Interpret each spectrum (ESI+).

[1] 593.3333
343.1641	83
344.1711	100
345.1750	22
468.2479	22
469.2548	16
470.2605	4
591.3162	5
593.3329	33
Peaks explained: 469.2548 C28H37O6+, 344.1711 C22H22N3O+. Ion C33H45N4O6+, likely [M+H]+ of C33H44N4O6; structure open. Observed at 4.1 min.
Chance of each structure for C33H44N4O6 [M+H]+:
CCC1=C(C)C(=O)NC1CC1=NC(=Cc2[nH]c(CC3NC(=O)C(CC)C3C)c(C)c2CCC(=O)O)C(CCC(=O)O)=C1C (in silico) (0.12)
CCC=C(C)C(Cc1[nH]c(C=C2N=C(CC3NC(=O)C(C)=C3CC)C(C)=C2CCC(=O)O)c(CCC(=O)O)c1C)NC=O (0.04)
none of these (0.84)

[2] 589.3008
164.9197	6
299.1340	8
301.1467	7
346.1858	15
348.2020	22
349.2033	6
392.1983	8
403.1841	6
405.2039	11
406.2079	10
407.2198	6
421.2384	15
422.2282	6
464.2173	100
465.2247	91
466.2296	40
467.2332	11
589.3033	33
Ion C33H41N4O6+, likely [M+H]+ of C33H40N4O6; structure open. Class: Tetrapyrroles and derivatives. Observed at 4.6 min.
Chance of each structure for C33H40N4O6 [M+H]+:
CC=C1C(=CC2=NC(=Cc3[nH]c(CC4NC(=O)C(CC)=C4C)c(C)c3CCC(=O)O)C(CCC(=O)O)=C2C)NC(=O)C1C (in silico) (0.13)
none of these (0.87)

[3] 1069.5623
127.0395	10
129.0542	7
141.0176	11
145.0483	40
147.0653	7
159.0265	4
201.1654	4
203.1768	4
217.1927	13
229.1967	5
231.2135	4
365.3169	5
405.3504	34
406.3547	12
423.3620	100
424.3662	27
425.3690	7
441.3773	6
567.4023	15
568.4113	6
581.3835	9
Fragment formulas: 405.3504 C30H45+, 145.0483 C6H9O4+. Composition C54H85O21+; not identified further. Observed at 5.6 min.

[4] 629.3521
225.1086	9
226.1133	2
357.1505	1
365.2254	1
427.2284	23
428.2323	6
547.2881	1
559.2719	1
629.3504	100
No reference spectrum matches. Formula candidates: C33H49N4O8+ 0.12. Observed at 6.0 min.

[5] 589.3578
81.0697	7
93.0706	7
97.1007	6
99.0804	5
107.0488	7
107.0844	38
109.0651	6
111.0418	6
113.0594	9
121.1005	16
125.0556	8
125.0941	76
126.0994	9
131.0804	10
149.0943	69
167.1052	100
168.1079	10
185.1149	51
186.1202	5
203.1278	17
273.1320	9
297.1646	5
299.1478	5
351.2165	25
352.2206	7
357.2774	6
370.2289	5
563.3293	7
Tentative composition C30H53O11+. The call may need more than this one scan. Observed at 6.0 min.

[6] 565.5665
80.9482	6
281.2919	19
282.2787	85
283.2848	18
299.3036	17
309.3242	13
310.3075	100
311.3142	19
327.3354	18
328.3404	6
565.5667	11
[M+H]+ of C36H72N2O2; probably N-[2-(hexadecanoylamino)ethyl]octadecanamide, CCCCCCCCCCCCCCCCCC(=O)NCCNC(=O)CCCCCCCCCCCCCCC or a near isomer. Class: Fatty Acyls. Observed at 9.5 min.
Chance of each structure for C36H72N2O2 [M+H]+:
N-[2-(hexadecanoylamino)ethyl]octadecanamide, CCCCCCCCCCCCCCCCCC(=O)NCCNC(=O)CCCCCCCCCCCCCCC (0.73)
none of these (0.27)

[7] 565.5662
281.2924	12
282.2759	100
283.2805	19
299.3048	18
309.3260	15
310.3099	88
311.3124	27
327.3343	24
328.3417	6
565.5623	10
Tentative composition C36H73N2O2+. The call may need more than this one scan. Observed at 9.6 min.
Chance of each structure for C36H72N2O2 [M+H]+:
N-[2-(hexadecanoylamino)ethyl]octadecanamide, CCCCCCCCCCCCCCCCCC(=O)NCCNC(=O)CCCCCCCCCCCCCCC (0.11)
CCCCCCCCCCCCCCCC(=O)NCCN(CC)C(=O)CCCCCCCCCCCCCCC (in silico) (0.05)
none of these (0.84)

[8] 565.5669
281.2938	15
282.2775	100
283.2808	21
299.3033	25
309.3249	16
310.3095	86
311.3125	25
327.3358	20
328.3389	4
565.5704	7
Main product ions: 310.3095 C20H40NO+, 282.2775 C18H36NO+. [M+H]+ of C36H72N2O2; probably N-[2-(hexadecanoylamino)ethyl]octadecanamide, CCCCCCCCCCCCCCCCCC(=O)NCCNC(=O)CCCCCCCCCCCCCCC or a near isomer. Class: Fatty Acyls. Observed at 9.6 min.
Chance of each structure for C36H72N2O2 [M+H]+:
N-[2-(hexadecanoylamino)ethyl]octadecanamide, CCCCCCCCCCCCCCCCCC(=O)NCCNC(=O)CCCCCCCCCCCCCCC (0.73)
none of these (0.27)

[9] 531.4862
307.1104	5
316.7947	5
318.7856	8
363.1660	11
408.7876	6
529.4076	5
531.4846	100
Composition C32H64N2NaO2+; not identified further. Another ion of the same compound would help confirm this. Observed at 10.6 min.

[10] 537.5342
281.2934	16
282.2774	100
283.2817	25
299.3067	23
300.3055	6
[M+H]+ of C34H68N2O2; a weak lead is N-[2-(hexadecanoylamino)ethyl]hexadecanamide, CCCCCCCCCCCCCCCC(=O)NCCNC(=O)CCCCCCCCCCCCCCC or something close to it. Class: Fatty Acyls. This scan alone may not settle the call. Observed at 11.4 min.
Chance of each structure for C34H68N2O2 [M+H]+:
N-[2-(hexadecanoylamino)ethyl]hexadecanamide, CCCCCCCCCCCCCCCC(=O)NCCNC(=O)CCCCCCCCCCCCCCC (0.67)
none of these (0.33)

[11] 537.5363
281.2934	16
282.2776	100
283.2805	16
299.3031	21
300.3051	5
[M+H]+ of C34H68N2O2; a weak lead is N-[2-(hexadecanoylamino)ethyl]hexadecanamide, CCCCCCCCCCCCCCCC(=O)NCCNC(=O)CCCCCCCCCCCCCCC or something close to it. Class: Fatty Acyls. Observed at 11.4 min.
Chance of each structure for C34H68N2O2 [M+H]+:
N-[2-(hexadecanoylamino)ethyl]hexadecanamide, CCCCCCCCCCCCCCCC(=O)NCCNC(=O)CCCCCCCCCCCCCCC (0.68)
none of these (0.32)

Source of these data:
Organism: Mus musculus
Mass spectrometer: maXis
Genotype: ChAT-Cre
Material: fecal pellet
Time: pre-injection day 1
Treatment: DREADD stimulation
Latitude and longitude as deposited: 34.15 N, 118.14 W
Method: C18 UHPLC maXis positive
Extract: 50% methanol
Study: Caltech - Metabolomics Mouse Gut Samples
